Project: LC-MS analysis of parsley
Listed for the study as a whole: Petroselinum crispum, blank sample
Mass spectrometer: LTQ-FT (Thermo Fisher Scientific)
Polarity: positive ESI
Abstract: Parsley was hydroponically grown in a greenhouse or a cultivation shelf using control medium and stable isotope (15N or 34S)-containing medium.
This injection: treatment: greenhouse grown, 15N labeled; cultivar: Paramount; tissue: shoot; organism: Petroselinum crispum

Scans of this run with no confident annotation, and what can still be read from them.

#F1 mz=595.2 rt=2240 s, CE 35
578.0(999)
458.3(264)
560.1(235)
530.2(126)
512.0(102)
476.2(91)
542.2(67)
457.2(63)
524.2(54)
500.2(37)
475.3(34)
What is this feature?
Ion formula probably C27H31O15+. This scan alone may not settle the call.

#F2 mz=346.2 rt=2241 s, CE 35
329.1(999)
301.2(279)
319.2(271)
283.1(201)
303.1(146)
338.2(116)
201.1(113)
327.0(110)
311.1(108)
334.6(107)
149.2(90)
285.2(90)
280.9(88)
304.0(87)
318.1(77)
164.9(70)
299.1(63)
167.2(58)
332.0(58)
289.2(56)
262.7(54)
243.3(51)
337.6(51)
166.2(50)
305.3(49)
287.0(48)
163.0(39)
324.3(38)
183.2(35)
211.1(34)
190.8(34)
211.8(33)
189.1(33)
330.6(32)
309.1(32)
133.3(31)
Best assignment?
Ion formula probably C16H28NO7+. The call may need more than this one scan.

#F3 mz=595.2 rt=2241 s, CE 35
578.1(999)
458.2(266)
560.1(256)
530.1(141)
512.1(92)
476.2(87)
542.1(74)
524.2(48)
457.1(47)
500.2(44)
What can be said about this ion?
Ion formula probably C27H31O15+. This scan alone may not settle the call.

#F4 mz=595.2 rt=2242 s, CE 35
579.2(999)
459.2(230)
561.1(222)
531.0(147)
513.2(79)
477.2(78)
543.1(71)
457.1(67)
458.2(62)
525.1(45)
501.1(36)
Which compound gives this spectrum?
Ion formula probably C27H31O15+. This scan alone may not settle the call.

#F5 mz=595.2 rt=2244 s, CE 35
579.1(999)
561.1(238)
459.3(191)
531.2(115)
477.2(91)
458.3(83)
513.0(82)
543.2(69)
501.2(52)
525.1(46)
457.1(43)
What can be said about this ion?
Ion formula probably C27H31O15+. This scan alone may not settle the call.

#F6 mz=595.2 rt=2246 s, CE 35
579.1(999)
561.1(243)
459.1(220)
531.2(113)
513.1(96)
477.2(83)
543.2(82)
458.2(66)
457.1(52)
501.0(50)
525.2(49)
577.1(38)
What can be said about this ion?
Ion formula probably C27H31O15+. This scan alone may not settle the call.

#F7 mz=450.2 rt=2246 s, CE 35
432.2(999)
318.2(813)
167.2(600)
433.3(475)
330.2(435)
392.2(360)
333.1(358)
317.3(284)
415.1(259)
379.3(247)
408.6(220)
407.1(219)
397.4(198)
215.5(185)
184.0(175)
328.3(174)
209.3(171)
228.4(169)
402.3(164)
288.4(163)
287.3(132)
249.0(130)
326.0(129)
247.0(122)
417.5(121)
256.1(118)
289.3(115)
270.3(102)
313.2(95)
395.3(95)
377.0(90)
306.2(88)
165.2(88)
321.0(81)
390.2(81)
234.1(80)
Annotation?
Ion formula probably C19H32NO11+. The call may need more than this one scan.

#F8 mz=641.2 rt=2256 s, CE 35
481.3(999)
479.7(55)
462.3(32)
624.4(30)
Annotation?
Ion formula probably C28H33O17+. This scan alone may not settle the call.

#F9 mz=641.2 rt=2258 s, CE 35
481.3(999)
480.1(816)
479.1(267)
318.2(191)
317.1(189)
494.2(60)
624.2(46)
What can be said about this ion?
Ion formula probably C28H33O17+. This scan alone may not settle the call.

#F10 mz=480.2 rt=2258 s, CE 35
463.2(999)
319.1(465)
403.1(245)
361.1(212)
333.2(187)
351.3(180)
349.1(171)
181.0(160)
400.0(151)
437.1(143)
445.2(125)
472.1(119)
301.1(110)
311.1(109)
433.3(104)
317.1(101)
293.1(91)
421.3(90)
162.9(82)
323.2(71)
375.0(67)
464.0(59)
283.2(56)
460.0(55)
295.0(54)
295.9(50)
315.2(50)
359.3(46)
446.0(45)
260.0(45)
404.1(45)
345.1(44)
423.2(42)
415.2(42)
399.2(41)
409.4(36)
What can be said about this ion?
Ion formula probably C21H38NO11+. The call may need more than this one scan.

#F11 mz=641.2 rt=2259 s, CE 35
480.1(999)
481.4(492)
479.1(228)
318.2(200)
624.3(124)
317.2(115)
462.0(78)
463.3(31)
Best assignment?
Ion formula probably C28H33O17+. This scan alone may not settle the call.

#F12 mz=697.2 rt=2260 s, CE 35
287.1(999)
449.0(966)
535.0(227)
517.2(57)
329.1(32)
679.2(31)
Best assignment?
Likely formula C30H32O19 ([M+H]+, ion C30H33O19+). Likely class: Flavonoids. This scan alone may not settle the call.

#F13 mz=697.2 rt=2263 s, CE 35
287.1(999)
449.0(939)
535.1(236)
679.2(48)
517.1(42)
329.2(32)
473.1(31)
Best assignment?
Ion formula C30H33O19+; adduct and structure open. This scan alone may not settle the call.

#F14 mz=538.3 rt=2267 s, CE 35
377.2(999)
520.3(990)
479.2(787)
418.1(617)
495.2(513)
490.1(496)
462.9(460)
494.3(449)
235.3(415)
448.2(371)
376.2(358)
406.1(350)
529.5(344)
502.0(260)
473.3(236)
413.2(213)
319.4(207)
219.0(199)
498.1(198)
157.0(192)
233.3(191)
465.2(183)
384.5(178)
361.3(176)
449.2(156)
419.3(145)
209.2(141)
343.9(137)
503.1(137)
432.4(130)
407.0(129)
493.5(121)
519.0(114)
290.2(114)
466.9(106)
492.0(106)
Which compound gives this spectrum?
Ion formula probably C24H44NO12+. The call may need more than this one scan.

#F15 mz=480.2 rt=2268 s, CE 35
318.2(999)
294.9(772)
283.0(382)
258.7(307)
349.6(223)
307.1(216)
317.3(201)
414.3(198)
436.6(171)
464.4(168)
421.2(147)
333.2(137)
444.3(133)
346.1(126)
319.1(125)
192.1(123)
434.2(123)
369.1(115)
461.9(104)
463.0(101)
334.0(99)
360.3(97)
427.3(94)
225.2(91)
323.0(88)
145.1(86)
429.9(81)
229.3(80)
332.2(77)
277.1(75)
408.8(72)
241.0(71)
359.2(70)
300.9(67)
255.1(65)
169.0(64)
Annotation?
Ion formula probably C21H38NO11+. The call may need more than this one scan.
